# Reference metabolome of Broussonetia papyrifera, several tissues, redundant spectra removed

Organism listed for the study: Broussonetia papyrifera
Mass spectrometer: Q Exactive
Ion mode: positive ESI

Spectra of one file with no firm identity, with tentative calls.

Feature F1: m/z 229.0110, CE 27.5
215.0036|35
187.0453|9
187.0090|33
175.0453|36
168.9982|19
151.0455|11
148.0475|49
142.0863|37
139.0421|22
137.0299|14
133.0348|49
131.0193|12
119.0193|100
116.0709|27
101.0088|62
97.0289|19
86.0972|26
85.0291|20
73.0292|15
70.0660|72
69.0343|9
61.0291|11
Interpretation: Fragments with one fitting formula: 85.0291 C4H5O2+.

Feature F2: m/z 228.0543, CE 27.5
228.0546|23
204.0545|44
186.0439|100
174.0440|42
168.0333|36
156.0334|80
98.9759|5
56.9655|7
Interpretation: Probably not a sample metabolite as such: calcium adduct ion, CaC8H14NO4+.

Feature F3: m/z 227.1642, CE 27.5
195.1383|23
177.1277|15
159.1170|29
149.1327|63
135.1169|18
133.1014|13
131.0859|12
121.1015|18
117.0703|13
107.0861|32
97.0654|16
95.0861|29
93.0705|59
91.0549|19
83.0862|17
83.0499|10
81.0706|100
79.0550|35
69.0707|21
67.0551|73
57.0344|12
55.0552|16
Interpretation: Precursor loses CH4O to 195.1383. Ion C13H23O3+, likely [M+H]+ of C13H22O3; structure open.

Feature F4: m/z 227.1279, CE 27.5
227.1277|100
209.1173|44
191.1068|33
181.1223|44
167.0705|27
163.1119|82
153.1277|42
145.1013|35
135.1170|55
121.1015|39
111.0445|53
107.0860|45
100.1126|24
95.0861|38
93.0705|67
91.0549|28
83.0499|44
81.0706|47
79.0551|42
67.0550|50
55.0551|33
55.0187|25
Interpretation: Precursor loses H2O to 209.1173, CH2O2 to 181.1223, CH2O2 + H2O to 163.1119, C6H10O4 to 81.0706. Ion C12H19O4+, likely [M+H]+ of C12H18O4; structure open.

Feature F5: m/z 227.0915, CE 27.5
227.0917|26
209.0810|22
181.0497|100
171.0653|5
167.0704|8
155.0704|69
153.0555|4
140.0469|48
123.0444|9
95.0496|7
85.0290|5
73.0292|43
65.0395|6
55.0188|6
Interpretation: Precursor loses H2O to 209.0810, C2H6O to 181.0497. [M+H]+ of C11H14O5; best candidate, uncertain: COc1cc(C(=O)CCO)cc(OC)c1O. Class: Organooxygen compounds.
Ranked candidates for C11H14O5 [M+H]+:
- COc1cc(C(=O)CCO)cc(OC)c1O (0.67)
- none of these (0.33)

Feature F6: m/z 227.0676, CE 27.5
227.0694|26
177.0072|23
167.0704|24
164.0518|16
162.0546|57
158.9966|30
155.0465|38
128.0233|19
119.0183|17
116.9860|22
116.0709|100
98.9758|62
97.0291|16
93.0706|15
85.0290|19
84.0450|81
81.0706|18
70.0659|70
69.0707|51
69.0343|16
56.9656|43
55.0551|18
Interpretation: Fragments with one fitting formula: 116.0709 C5H10NO2+, 85.0290 C4H5O2+, 84.0450 C4H6NO+. Commonly read as 84.0450 (glutamate or glutamine fragment), though other structures fit.

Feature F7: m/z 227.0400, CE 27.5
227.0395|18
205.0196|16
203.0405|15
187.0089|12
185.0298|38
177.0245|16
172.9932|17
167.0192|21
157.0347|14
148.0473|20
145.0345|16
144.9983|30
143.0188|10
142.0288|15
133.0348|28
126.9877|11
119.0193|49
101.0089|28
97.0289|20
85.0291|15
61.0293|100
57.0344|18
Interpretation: Precursor loses C2H2O to 185.0298, C2H4O2 to 167.0192.

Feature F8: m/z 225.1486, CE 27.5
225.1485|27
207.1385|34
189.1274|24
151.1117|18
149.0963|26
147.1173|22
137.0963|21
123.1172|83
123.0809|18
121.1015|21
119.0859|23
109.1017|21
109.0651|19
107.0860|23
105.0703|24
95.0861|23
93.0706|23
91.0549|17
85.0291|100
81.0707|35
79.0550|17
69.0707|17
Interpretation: Precursor loses H2O to 207.1385, 2 H2O to 189.1274. Ion C13H21O3+, likely [M+H]+ of C13H20O3; structure open.

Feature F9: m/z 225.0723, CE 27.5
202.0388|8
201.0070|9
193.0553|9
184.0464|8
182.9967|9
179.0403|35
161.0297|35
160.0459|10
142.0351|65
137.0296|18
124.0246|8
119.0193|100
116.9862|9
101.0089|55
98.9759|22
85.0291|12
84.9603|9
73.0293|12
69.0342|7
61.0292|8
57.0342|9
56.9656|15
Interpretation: Fragments with one fitting formula: 85.0291 C4H5O2+, 69.0342 C4H5O+.

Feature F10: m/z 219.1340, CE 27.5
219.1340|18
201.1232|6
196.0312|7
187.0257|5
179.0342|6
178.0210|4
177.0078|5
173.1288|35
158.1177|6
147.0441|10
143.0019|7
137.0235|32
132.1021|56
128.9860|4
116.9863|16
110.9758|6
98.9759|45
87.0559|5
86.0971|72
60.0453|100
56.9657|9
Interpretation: Precursor loses CH2O2 to 173.1288. Tentatively Serylleucine, CC(C)CC(NC(=O)C(N)CO)C(=O)O or a related isomer (C9H18N2O4, [M+H]+). This spectrum alone may not be enough to confirm it.
Ranked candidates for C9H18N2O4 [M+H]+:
- Serylleucine, CC(C)CC(NC(=O)C(N)CO)C(=O)O (0.47)
- Ser-Ile, CCC(C)C(NC(=O)C(N)CO)C(=O)O (0.04)
- none of these (0.49)

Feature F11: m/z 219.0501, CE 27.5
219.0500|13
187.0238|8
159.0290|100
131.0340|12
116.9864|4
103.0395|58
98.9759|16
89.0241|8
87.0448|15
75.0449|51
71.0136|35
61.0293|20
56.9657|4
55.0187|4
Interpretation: Precursor loses C2H4O2 to 159.0290. Ion C8H11O7+, likely [M+H]+ of C8H10O7; structure open.

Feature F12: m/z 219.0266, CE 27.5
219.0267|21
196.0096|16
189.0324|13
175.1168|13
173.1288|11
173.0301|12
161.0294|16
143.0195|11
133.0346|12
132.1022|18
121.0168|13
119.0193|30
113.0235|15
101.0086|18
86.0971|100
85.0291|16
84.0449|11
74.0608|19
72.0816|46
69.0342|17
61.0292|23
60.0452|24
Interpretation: Fragments with one fitting formula: 113.0235 C5H5O3+, 85.0291 C4H5O2+, 84.0449 C4H6NO+.

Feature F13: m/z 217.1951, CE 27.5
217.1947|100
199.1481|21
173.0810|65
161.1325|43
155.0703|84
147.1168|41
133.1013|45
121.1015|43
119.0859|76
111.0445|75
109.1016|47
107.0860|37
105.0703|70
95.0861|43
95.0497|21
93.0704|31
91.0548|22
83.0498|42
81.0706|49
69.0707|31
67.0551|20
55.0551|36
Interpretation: Precursor loses C4H8 to 161.1325. Best ion formula, uncertain: C16H25+.

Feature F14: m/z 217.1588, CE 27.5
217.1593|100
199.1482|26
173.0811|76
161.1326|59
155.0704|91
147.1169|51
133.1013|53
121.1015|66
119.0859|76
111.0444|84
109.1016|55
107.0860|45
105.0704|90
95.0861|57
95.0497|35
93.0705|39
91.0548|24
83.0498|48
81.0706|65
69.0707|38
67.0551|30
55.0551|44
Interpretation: Precursor loses H2O to 199.1482. Ion formula C15H21O+; adduct and structure open.

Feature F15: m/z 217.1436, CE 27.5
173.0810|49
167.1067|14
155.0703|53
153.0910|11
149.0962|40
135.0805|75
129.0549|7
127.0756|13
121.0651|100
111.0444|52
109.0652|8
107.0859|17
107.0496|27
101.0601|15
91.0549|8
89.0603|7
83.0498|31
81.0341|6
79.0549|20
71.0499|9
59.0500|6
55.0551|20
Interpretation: Ion C11H21O4+, likely [M+H]+ of C11H20O4; structure open.
